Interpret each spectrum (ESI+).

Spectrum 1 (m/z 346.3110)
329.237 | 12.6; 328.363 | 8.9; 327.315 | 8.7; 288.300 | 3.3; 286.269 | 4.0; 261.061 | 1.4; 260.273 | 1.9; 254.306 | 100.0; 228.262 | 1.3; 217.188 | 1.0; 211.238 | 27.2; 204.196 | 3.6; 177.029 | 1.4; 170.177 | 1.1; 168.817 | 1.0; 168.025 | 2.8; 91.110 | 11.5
Ion formula probably C23H40NO+. A better scan would help confirm this. Some main peaks are unassigned, so the spectrum may be mixed. Eluted at 5.0 min.

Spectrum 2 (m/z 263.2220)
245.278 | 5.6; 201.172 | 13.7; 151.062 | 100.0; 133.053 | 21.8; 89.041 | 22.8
The ion is C14H31O4+. A better scan would help confirm this. Some main peaks are unassigned, so the spectrum may be mixed. Eluted at 5.1 min.

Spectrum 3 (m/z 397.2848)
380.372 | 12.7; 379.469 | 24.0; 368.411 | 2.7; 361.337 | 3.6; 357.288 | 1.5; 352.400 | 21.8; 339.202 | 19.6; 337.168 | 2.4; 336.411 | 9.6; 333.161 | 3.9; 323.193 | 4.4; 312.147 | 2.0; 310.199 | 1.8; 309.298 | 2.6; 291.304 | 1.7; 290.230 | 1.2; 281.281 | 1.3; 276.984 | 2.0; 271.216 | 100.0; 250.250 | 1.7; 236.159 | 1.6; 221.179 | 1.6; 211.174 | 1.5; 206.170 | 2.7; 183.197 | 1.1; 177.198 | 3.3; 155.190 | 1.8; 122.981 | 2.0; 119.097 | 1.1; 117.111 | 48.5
Ion formula probably C25H37N2O2+. A better scan would help confirm this. Some main peaks are unassigned, so the spectrum may be mixed. Eluted at 5.2 min.

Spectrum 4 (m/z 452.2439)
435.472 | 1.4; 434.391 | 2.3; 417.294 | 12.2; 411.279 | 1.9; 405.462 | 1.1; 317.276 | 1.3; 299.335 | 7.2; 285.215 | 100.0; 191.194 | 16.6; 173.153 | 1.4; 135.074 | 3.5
The ion is C27H34NO5+. A better scan would help confirm this. Some main peaks are unassigned, so the spectrum may be mixed. Eluted at 5.2 min.

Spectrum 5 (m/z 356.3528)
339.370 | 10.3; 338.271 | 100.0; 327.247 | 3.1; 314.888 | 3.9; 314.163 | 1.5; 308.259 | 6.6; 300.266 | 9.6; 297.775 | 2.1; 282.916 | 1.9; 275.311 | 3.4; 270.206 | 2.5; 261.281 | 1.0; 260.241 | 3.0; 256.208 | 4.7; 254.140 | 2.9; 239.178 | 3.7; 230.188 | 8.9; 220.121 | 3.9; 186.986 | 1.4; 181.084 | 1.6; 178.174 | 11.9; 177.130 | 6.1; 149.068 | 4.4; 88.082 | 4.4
The ion is C22H46NO2+. Some main peaks are unassigned, so the spectrum may be mixed. Eluted at 5.3 min.

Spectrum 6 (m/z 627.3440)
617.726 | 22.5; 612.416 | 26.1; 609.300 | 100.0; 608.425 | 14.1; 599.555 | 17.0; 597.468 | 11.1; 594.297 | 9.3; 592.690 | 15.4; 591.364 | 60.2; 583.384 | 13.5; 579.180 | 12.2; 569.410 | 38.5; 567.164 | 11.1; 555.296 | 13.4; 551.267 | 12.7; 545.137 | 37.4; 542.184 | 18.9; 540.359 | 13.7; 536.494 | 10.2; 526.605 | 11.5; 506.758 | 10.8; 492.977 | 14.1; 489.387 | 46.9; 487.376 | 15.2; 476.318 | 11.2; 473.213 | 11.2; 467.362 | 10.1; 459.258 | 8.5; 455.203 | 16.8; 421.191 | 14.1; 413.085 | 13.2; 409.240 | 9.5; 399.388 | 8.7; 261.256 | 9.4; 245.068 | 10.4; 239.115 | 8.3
The ion is C38H47N2O6+. Another ion of the same compound would help confirm this. Some main peaks are unassigned, so the spectrum may be mixed. Eluted at 5.3 min.

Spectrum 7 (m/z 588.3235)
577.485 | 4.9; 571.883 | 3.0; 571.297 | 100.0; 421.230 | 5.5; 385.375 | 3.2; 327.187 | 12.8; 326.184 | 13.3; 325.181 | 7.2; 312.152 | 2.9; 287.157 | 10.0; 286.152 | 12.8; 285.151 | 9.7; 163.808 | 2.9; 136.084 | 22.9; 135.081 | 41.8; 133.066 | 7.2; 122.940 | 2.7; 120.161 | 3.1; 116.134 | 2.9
Ion formula probably C36H44NO6+. What was isolated is the M+2 isotope of that ion. Eluted at 5.3 min.

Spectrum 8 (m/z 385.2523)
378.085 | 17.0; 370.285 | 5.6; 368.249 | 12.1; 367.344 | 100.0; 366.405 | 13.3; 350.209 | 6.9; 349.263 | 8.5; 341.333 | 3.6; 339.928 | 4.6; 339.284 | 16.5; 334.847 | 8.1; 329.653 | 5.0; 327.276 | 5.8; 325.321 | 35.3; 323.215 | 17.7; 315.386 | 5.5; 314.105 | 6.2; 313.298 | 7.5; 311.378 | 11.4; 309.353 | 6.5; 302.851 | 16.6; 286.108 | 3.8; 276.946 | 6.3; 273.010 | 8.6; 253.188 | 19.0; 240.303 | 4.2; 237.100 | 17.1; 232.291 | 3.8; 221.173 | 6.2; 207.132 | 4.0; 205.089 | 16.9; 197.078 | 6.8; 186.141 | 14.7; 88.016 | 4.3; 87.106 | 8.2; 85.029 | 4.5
Ion formula probably C20H37N2O3S+. A better scan would help confirm this. Some main peaks are unassigned, so the spectrum may be mixed. Eluted at 5.4 min.

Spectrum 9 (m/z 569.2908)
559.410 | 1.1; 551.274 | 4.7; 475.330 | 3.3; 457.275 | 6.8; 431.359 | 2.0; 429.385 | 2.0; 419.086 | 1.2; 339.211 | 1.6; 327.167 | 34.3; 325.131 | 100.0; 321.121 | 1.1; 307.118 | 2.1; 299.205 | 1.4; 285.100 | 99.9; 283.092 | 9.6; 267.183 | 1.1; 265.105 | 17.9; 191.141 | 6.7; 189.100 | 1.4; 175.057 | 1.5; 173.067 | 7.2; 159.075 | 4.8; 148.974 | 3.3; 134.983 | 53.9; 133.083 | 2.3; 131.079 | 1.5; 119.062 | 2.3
Ion formula probably C36H41O6+. A better scan would help confirm this. Some main peaks are unassigned, so the spectrum may be mixed. Eluted at 5.4 min.

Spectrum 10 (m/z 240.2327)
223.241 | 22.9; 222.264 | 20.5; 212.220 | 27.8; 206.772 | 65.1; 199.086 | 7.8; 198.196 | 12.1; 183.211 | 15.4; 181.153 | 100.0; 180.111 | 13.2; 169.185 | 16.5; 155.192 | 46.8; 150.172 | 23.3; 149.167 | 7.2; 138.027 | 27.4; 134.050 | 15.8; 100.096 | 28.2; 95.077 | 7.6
Ion formula probably C15H30NO+. A better scan would help confirm this. Some main peaks are unassigned, so the spectrum may be mixed. Eluted at 5.4 min.

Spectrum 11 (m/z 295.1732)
295.172 | 5.1 (C17H27O2S+ (precursor)); 277.163 | 25.8 (C17H25OS+ (loss of H2O)); 183.048 | 3.1; 179.053 | 22.8 (C10H11OS+); 167.053 | 20.2 (C9H11OS+); 165.037 | 48.1 (C9H9OS+); 151.076 | 23.8 (C9H11O2+); 143.089 | 5.2 (C8H15S+); 135.081 | 100.0 (C9H11O+); 134.073 | 26.6 (C9H10O+•); 133.065 | 49.4 (C9H9O+); 109.102 | 1.3; 105.070 | 8.4 (C8H9+)
Ion formula probably C17H27O2S+. Eluted at 5.4 min.

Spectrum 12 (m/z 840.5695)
617.438 | 6.4; 424.222 | 6.3; 310.120 | 5.4; 277.217 | 100.0 (C18H29O2+); 247.204 | 5.9; 242.265 | 5.4; 233.191 | 67.0 (C16H25O+); 218.019 | 5.7; 209.118 | 11.9 (C12H17O3+); 205.943 | 6.3; 191.107 | 6.3 (C12H15O2+); 177.113 | 22.8 (C8H17O4+); 169.156 | 5.6; 165.893 | 6.3; 165.091 | 22.4 (C10H13O2+); 149.096 | 10.9 (C10H13O+); 147.080 | 18.5 (C10H11O+); 133.086 | 90.4 (C6H13O3+); 131.070 | 10.5 (C6H11O3+); 125.905 | 5.5; 121.064 | 20.3 (C8H9O+); 116.134 | 5.8; 104.927 | 6.0; 104.102 | 9.3; 98.110 | 4.6
Ion C42H82NO15+, likely [M+NH4]+ of C42H78O15; structure open. Eluted at 5.5 min.
Ranked candidates for C42H78O15 [M+NH4]+: Triton X-100.14, CC(C)(C)CC(C)(C)c1ccc(OCCOCCOCCOCCOCCOCCOCCOCCOCCOCCOCCOCCOCCOCCO)cc1 (45%) | CCCCCCCCc1ccc(OCCOCCOCCOCCOCCOCCOCCOCCOCCOCCOCCOCCOCCOCCO)cc1 (15%) | none of these (40%)

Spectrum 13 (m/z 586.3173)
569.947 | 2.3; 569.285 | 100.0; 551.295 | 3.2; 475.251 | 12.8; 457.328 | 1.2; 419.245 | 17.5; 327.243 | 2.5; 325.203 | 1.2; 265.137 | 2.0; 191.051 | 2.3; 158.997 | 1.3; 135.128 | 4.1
The ion is C36H44NO6+. A better scan would help confirm this. Eluted at 5.5 min.

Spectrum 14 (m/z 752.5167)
585.289 | 3.6; 561.495 | 3.9; 458.808 | 3.5; 450.488 | 4.1; 372.074 | 3.4; 321.241 | 4.1; 303.233 | 3.3; 277.216 | 81.4 (C18H29O2+); 275.236 | 4.3; 259.206 | 8.2 (C18H27O+); 235.131 | 6.5; 233.190 | 42.8 (C16H25O+); 231.173 | 3.1; 221.184 | 3.2; 221.137 | 3.6; 209.117 | 7.9 (C12H17O3+); 206.159 | 3.2; 191.106 | 7.1 (C12H15O2+); 177.113 | 28.2 (C8H17O4+); 175.096 | 6.3 (C8H15O4+); 167.106 | 5.9 (C10H15O2+); 165.091 | 20.6 (C10H13O2+); 163.112 | 3.6; 156.891 | 3.4; 149.095 | 6.1 (C10H13O+); 147.080 | 17.3 (C10H11O+); 135.081 | 5.4 (C9H11O+); 133.086 | 100.0 (C6H13O3+); 131.070 | 5.2 (C6H11O3+); 121.064 | 14.1 (C8H9O+); 99.949 | 3.1; 96.022 | 3.0
[M+NH4]+ of C38H70O13; a weak lead is CC(C)(C)CC(C)(C)c1ccc(OCCOCCOCCOCCOCCOCCOCCOCCOCCOCCOCCOCCO)cc1 or something close to it. Eluted at 5.6 min.
Ranked candidates for C38H70O13 [M+NH4]+: CC(C)(C)CC(C)(C)c1ccc(OCCOCCOCCOCCOCCOCCOCCOCCOCCOCCOCCOCCO)cc1 (42%) | CCCCCCCCc1ccc(OCCOCCOCCOCCOCCOCCOCCOCCOCCOCCOCCOCCO)cc1 (17%) | none of these (41%)

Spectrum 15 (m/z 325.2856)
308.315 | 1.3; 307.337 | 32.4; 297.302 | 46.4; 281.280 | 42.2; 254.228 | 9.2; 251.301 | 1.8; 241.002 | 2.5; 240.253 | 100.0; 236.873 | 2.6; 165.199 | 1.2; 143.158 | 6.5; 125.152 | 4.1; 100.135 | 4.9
The ion is C19H37N2O2+. A better scan would help confirm this. Some main peaks are unassigned, so the spectrum may be mixed. Eluted at 5.6 min.

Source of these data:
Species: Homo sapiens
Mass spectrometer: LTQ Orbitrap Velos
Strain: HEK293T
Time: 48 h
Treatment: viral protein orf9b plasmid
Material: cells
Dataset: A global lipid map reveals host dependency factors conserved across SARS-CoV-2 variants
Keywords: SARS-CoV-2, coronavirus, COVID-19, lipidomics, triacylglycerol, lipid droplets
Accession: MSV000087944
